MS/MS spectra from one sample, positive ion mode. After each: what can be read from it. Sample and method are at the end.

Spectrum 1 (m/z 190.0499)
	162.055 | 1000 C9H8NO2+
	190.050 | 994 C10H8NO3+ (precursor)
	76.040 | 296
	167.977 | 146
	163.059 | 100
	139.982 | 77
	121.966 | 55
	116.966 | 37
	143.086 | 35
	84.081 | 32
	131.085 | 29
	120.081 | 23
	146.060 | 22
	69.070 | 20
[M+H]+ of C10H7NO3; best candidate, uncertain: Kynurenic acid, O=C(O)c1cc(=O)c2ccccc2[nH]1. Class: Quinolines and derivatives. Estimated probability 0.60. tR 84 s.
Ranked candidates for C10H7NO3 [M+H]+: Kynurenic acid, O=C(O)c1cc(=O)c2ccccc2[nH]1: 0.60; not listed: 0.40

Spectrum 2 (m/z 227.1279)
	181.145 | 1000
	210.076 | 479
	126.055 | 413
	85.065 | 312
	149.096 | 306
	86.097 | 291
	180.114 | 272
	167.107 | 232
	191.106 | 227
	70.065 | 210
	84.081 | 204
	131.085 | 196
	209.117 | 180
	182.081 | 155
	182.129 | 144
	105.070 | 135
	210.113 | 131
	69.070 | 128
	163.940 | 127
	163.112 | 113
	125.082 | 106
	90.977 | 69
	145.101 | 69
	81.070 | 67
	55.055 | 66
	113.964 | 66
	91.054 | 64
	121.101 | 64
Neutral losses: H2O to 209.117, C2H4O2 to 167.107, CH2O2 + H2O to 163.112. Small ions: 105.070 C8H9+, 91.054 C7H7+, 86.097 C5H12N+, 84.081 C5H10N+, 81.070 C6H9+, 70.065 C4H8N+, 69.070 C5H9+, 55.055 C4H7+. No confident formula. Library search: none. tR 84 s.

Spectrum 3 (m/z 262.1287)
	104.053 | 1000
	130.086 | 890 C6H12NO2+
	70.065 | 704 C4H8N+
	86.097 | 491 C5H12N+
	84.081 | 436 C5H10N+
	120.081 | 435 C8H10N+
	56.050 | 430 C3H6N+
	188.070 | 236
	84.044 | 219 C4H6NO+
	72.045 | 212 C3H6NO+
	115.039 | 211 C5H7O3+
	215.140 | 201
	133.050 | 195 C5H9O4+
	85.029 | 193 C4H5O2+
	132.102 | 184 C6H14NO2+
	136.076 | 166 C8H10NO+
	57.071 | 160 C4H9+
	72.081 | 146 C4H10N+
	73.029 | 138 C3H5O2+
	130.050 | 138 C5H8NO3+
	70.029 | 137 C3H4NO+
	61.011 | 130
	146.060 | 130 C9H8NO+
	216.113 | 122
	189.103 | 116
	138.091 | 71 C8H12NO+
	114.055 | 71 C5H8NO2+
	102.055 | 70 C4H8NO2+
Ion C11H20NO6+, likely [M+H]+ of C11H19NO6; structure open. Estimated probability 0.80. tR 85 s.

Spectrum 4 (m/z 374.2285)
	86.097 | 1000 C5H12N+
	199.180 | 330 C11H23N2O+
	227.176 | 180 C12H23N2O2+
	84.081 | 117 C5H10N+
	70.065 | 113 C4H8N+
	261.145 | 90 C11H21N2O5+
	148.060 | 82 C5H10NO4+
	72.081 | 71 C4H10N+
	116.071 | 68 C5H10NO2+
	129.102 | 53 C6H13N2O+
	87.100 | 50
	84.044 | 48 C4H6NO+
	200.184 | 44
	120.081 | 29
[M+H]+ of C17H31N3O6; a weak lead is Ile-Ile-Glu, CCC(C)C(N)C(=O)NC(C(=O)NC(CCC(=O)O)C(=O)O)C(C)CC or something close to it. Estimated probability 0.51. tR 85 s.
Ranked candidates for C17H31N3O6 [M+H]+: Ile-Ile-Glu, CCC(C)C(N)C(=O)NC(C(=O)NC(CCC(=O)O)C(=O)O)C(C)CC: 0.17; Leu-Leu-Glu, CC(C)CC(N)C(=O)NC(CC(C)C)C(=O)NC(CCC(=O)O)C(=O)O: 0.10; Ile-Leu-Glu, CCC(C)C(N)C(=O)NC(CC(C)C)C(=O)NC(CCC(=O)O)C(=O)O: 0.07; Leu-Ile-Glu, CCC(C)C(NC(=O)C(N)CC(C)C)C(=O)NC(CCC(=O)O)C(=O)O: 0.05; not listed: 0.61

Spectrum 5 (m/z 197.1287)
	134.096 | 1000 C9H12N+
	137.060 | 861 C8H9O2+
	197.128 | 789 C10H17N2O2+ (precursor)
	84.081 | 435 C5H10N+
	109.065 | 358 C7H9O+
	70.066 | 287 C4H8N+
	174.985 | 270
	93.070 | 249 C7H9+
	154.086 | 194 C8H12NO2+
	151.076 | 170 C9H11O2+
	152.070 | 157 C8H10NO2+
	130.086 | 131 C6H12NO2+
	81.070 | 121 C6H9+
	136.076 | 121 C8H10NO+
	169.133 | 120 C9H17N2O+
	152.107 | 120 C9H14NO+
	94.065 | 119 C6H8N+
	135.100 | 102
	95.086 | 98 C7H11+
	123.080 | 94 C8H11O+
	108.045 | 84 C6H6NO+
	180.065 | 80
	105.070 | 79 C8H9+
	180.101 | 78 C10H14NO2+
	151.087 | 76 C8H11N2O+
	178.049 | 75
	110.060 | 72 C6H8NO+
	72.081 | 50 C4H10N+
Tentative composition C10H17N2O2+. Estimated probability 0.53. tR 85 s.
Ranked candidates for C10H16N2O2 [M+H]+: alpha-Amino-1H-pyrrole-1-hexanoic acid, NC(CCCCn1cccc1)C(=O)O: 0.22; Amyclenomycin, NC1C=CC(CCC(N)C(=O)O)C=C1: 0.11; not listed: 0.67

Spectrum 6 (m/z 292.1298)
	188.071 | 1000 C11H10NO2+
	282.028 | 507
	205.097 | 499 C11H13N2O2+
	70.065 | 402 C4H8N+
	84.081 | 393 C5H10N+
	292.126 | 238 C14H18N3O4+ (precursor)
	116.071 | 227 C5H10NO2+
	86.097 | 214 C5H12N+
	72.081 | 200 C4H10N+
	114.055 | 191 C5H8NO2+
	146.060 | 188 C9H8NO+
	224.023 | 187
	199.089 | 185
	245.094 | 182
	60.045 | 132 C2H6NO+
	264.017 | 123
	189.074 | 117
	115.050 | 116 C4H7N2O2+
	70.029 | 112 C3H4NO+
	130.086 | 109 C6H12NO2+
	132.081 | 107 C9H10N+
	130.065 | 102 C9H8N+
	84.044 | 67 C4H6NO+
	287.982 | 63
	110.071 | 62 C5H8N3+
	118.086 | 61 C5H12NO2+
	275.139 | 60
	246.125 | 59 C13H16N3O2+
Likely NC(CO)C(=O)NC(Cc1c[nH]c2ccccc12)C(=O)O or a close isomer (C14H17N3O4, [M+H]+). Class: Carboxylic acids and derivatives. Estimated probability 0.72. tR 87 s.
Ranked candidates for C14H17N3O4 [M+H]+: NC(CO)C(=O)NC(Cc1c[nH]c2ccccc12)C(=O)O: 0.72; not listed: 0.28

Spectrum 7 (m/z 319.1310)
	70.065 | 1000 C4H8N+
	319.129 | 999 C16H19N2O5+ (precursor)
	84.081 | 733 C5H10N+
	301.117 | 721 C16H17N2O4+
	86.096 | 719 C5H12N+
	211.087 | 654 C13H11N2O+
	116.071 | 505 C5H10NO2+
	170.060 | 388 C11H8NO+
	72.081 | 379 C4H10N+
	110.071 | 304
	120.081 | 279 C8H10N+
	129.102 | 257 C6H13N2O+
	84.045 | 238 C4H6NO+
	201.124 | 149
	130.086 | 143 C6H12NO2+
	136.076 | 129 C8H10NO+
	188.071 | 109 C11H10NO2+
	187.087 | 95 C11H11N2O+
	302.120 | 93
	132.080 | 92 C9H10N+
	125.096 | 91 C8H13O+
	216.113 | 89
	252.022 | 86
	266.124 | 82
	274.127 | 82
	85.040 | 81 C3H5N2O+
	141.103 | 80 C7H13N2O+
	60.045 | 79 C2H6NO+
Tentative composition C16H19N2O5+. A better scan would help confirm this. Estimated probability 0.73. tR 87 s.
Ranked candidates for C16H18N2O5 [M+H]+: 1-(9H-pyrido[3,4-b]indol-1-yl)pentane-1,2,3,4,5-pentol, OCC(O)C(O)C(O)C(O)c1nccc2c1[nH]c1ccccc12 (in silico): 0.07; OCc1cc2c([nH]c3ccccc32)c(C(O)C(O)C(O)CO)n1: 0.04; 1-(1H-perimidin-2-yl)pentane-1,2,3,4,5-pentol, OCC(O)C(O)C(O)C(O)C1=Nc2cccc3cccc(c23)N1: 0.03; not listed: 0.86

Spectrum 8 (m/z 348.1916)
	348.192 | 1000 C18H26N3O4+ (precursor)
	84.081 | 565 C5H10N+
	269.100 | 511
	70.065 | 500 C4H8N+
	86.097 | 435 C5H12N+
	116.071 | 324 C5H10NO2+
	303.169 | 313 C17H23N2O3+
	114.066 | 304 C4H8N3O+
	72.081 | 262 C4H10N+
	110.071 | 180 C5H8N3+
	84.044 | 107 C4H6NO+
	129.102 | 107 C6H13N2O+
	331.131 | 102
	130.087 | 97 C6H12NO2+
	120.081 | 89 C8H10N+
	173.129 | 87 C8H17N2O2+
	285.161 | 78 C17H21N2O2+
	74.060 | 76 C3H8NO+
	187.143 | 73
	86.060 | 68 C4H8NO+
	198.098 | 67
	60.056 | 63
	102.055 | 62 C4H8NO2+
	304.174 | 58
	128.070 | 57 C6H10NO2+
	156.079 | 56
	136.076 | 54 C8H10NO+
	60.045 | 54 C2H6NO+
Tentative composition C18H26N3O4+. This ion alone may not settle the call. Estimated probability 0.87. tR 87 s.

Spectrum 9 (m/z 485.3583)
	102.091 | 1000 C5H12NO+
	485.358 | 459 C26H49N2O6+ (precursor)
	70.065 | 265 C4H8N+
	86.096 | 224 C5H12N+
	229.154 | 178 C11H21N2O3+
	116.070 | 162 C5H10NO2+
	84.081 | 133 C5H10N+
	132.065 | 111 C5H10NO3+
	123.117 | 103 C9H15+
	302.195 | 91 C15H28NO5+
	72.081 | 90 C4H10N+
	84.045 | 49 C4H6NO+
	103.095 | 47
	136.075 | 40 C8H10NO+
	110.072 | 32
	213.124 | 30
	109.028 | 29
	184.169 | 26
	129.103 | 26
	128.107 | 25
	187.108 | 25
	156.077 | 22
	420.360 | 22
	86.060 | 20
Ion C26H49N2O6+, likely [M+H]+ of C26H48N2O6; structure open. Estimated probability 0.87. tR 88 s.
Ranked candidates for C26H48N2O6 [M+H]+: CC1(C)CC(OC(=O)CCC(=O)OC2CC(C)(C)N(CCO)C(C)(C)C2)CC(C)(C)N1CCO: 0.45; CC1(C)CC(C(CC(=O)O)(C(=O)O)C2CC(C)(C)N(CCO)C(C)(C)C2)CC(C)(C)N1CCO: 0.09; CCON1C(C)(C)CC(OC(=O)CCC(=O)OC2CC(C)(C)N(OCC)C(C)(C)C2)CC1(C)C: 0.09; CON1C(C)(C)CC(OC(=O)CCCCC(=O)OC2CC(C)(C)N(OC)C(C)(C)C2)CC1(C)C: 0.06; CC(O)N1C(C)(C)CC(OC(=O)CCC(=O)OC2CC(C)(C)N(C(C)O)C(C)(C)C2)CC1(C)C: 0.04; not listed: 0.27

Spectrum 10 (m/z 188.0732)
	188.074 | 1000 C8H14NO2S+ (precursor)
	84.081 | 853 C5H10N+
	142.069 | 572 C7H12NS+
	105.000 | 193 C3H5O2S+
	86.990 | 169 C3H3OS+
	58.995 | 166 C2H3S+
	170.060 | 142
	57.070 | 116 C4H9+
	146.060 | 86
	86.006 | 84 C3H4NS+
	143.072 | 52
	85.084 | 49
	123.080 | 42 C8H11O+
	55.935 | 32
	163.940 | 29
	100.021 | 25
	88.022 | 25
	95.086 | 22
	171.064 | 22
	123.945 | 22
	86.097 | 20
	105.935 | 19
	81.070 | 19
	118.065 | 17
	128.951 | 17
Ion C8H14NO2S+, likely [M+H]+ of C8H13NO2S; structure open. Class: Carboxylic acids and derivatives. Estimated probability 0.84. tR 89 s.

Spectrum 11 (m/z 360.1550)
	171.092 | 1000 C11H11N2+
	200.128 | 714 C10H18NO3+
	215.081 | 638 C12H11N2O2+
	86.096 | 346 C5H12N+
	72.081 | 336 C4H10N+
	307.164 | 299
	145.076 | 269 C9H9N2+
	70.065 | 267 C4H8N+
	116.071 | 260 C5H10NO2+
	314.148 | 251 C17H20N3O3+
	325.176 | 250
	154.065 | 238 C11H8N+
	84.081 | 218 C5H10N+
	169.076 | 210 C11H9N2+
	360.155 | 165 C18H22N3O5+ (precursor)
	105.034 | 152 C7H5O+
	143.118 | 143 C7H15N2O+
	343.186 | 139
	170.060 | 125 C11H8NO+
	172.095 | 121
	217.097 | 118 C12H13N2O2+
	316.165 | 117 C17H22N3O3+
	164.107 | 114 C10H14NO+
	189.123 | 109 C8H17N2O3+
	216.086 | 100
	180.065 | 95 C9H10NO3+
	171.113 | 87 C8H15N2O2+
	118.086 | 83 C5H12NO2+
Ion C18H22N3O5+, likely [M+H]+ of C18H21N3O5; structure open. Estimated probability 0.89. tR 89 s.
Ranked candidates for C18H21N3O5 [M+H]+: CC(C)C(NC(=O)C1Cc2c([nH]c3ccccc23)C(C(=O)O)N1)C(=O)O (in silico): 0.10; not listed: 0.90

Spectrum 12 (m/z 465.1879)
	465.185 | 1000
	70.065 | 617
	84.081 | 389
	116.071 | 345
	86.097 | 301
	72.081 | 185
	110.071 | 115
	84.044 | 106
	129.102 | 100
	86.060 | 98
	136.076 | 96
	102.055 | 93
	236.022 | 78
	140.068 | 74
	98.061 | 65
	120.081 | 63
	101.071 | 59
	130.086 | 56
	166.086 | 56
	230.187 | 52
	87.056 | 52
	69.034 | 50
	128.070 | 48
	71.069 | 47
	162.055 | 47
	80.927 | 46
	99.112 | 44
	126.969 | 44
Small ions: 120.081 C8H10N+, 116.071 C5H10NO2+, 102.055 C4H8NO2+, 101.071 C4H9N2O+, 98.061 C5H8NO+, 87.056 C3H7N2O+, 86.097 C5H12N+, 86.060 C4H8NO+, 84.081 C5H10N+, 84.044 C4H6NO+, 72.081 C4H10N+, 70.065 C4H8N+, 69.034 C4H5O+. No confident formula. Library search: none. tR 89 s.

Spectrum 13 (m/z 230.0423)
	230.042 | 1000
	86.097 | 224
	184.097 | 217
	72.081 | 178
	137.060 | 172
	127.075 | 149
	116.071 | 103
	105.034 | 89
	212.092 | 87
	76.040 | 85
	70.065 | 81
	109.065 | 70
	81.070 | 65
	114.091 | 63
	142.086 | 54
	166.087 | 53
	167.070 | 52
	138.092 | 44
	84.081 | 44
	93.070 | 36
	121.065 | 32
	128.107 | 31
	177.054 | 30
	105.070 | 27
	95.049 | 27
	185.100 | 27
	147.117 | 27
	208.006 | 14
Ion formula C10H9NNaO4+; adduct and structure open. This ion alone may not settle the call. tR 90 s.

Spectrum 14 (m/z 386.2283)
	386.229 | 1000 C18H32N3O6+ (precursor)
	208.060 | 788 C10H10NO4+
	105.033 | 752 C7H5O+
	162.055 | 699 C9H8NO2+
	110.071 | 394 C5H8N3+
	180.065 | 305 C9H10NO3+
	340.224 | 196 C17H30N3O4+
	156.077 | 180 C6H10N3O2+
	86.096 | 172 C5H12N+
	70.065 | 162 C4H8N+
	84.081 | 122 C5H10N+
	116.070 | 102 C5H10NO2+
	112.087 | 73 C5H10N3+
	72.081 | 71 C4H10N+
	95.060 | 69 C5H7N2+
	84.044 | 57 C4H6NO+
	175.119 | 47
	341.223 | 43
	101.071 | 39 C4H9N2O+
	197.129 | 37 C10H17N2O2+
	152.071 | 35 C8H10NO2+
	377.224 | 22
	86.060 | 21
	83.061 | 20
	215.138 | 17
	129.102 | 16
	196.145 | 16
Tentative composition C18H32N3O6+. Estimated probability 0.51. tR 91 s.

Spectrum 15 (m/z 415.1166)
	208.060 | 1000 C10H10NO4+
	162.055 | 947 C9H8NO2+
	116.071 | 166 C5H10NO2+
	70.065 | 137 C4H8N+
	209.064 | 115
	163.059 | 109
	201.087 | 91 C8H13N2O4+
	86.097 | 84
	190.049 | 77 C10H8NO3+
	72.081 | 63 C4H10N+
	84.081 | 59 C5H10N+
	110.071 | 50
	129.102 | 43
	114.066 | 41
	229.154 | 40
	156.077 | 37
	183.077 | 37
	144.066 | 32
	84.045 | 29
	300.154 | 28
	254.033 | 23
	173.092 | 22
Tentative composition C20H19N2O8+. Estimated probability 0.71. tR 91 s.

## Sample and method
Organism or sample type: Mus musculus
Acquired on: Q Exactive
Preparation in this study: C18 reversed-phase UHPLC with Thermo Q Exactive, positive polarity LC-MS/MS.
Study design: Untargeted metabolomics of mice exposed to sleep disruption.
Run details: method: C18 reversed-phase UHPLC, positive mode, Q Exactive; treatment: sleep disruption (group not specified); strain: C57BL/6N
Title: ONR MouseStudy
Repository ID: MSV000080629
